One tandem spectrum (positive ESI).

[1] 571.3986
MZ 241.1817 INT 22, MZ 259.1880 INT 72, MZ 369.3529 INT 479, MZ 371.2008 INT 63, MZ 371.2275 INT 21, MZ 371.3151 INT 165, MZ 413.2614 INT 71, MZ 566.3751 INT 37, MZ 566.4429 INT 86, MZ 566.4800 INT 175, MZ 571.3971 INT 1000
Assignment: Ion formula probably C33H56NaO6+. Class: Steroids and steroid derivatives. Confidence 0.55. tR 248 s.
Peaks: 369.3529 C27H45+; 371.3151 C22H43O4+; 571.3971 precursor
Candidates for C33H56O6 [M+Na]+, with the chance of each: cholesteryl galactoside, CC(C)CCCC(C)C1CCC2C3CC=C4CC(OC5OC(CO)C(O)C(O)C5O)CCC4(C)C3CCC12C, p=39%; none of these, p=61%

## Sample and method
Sample: run type: pooled QC; method: QTOF positive mode
Study: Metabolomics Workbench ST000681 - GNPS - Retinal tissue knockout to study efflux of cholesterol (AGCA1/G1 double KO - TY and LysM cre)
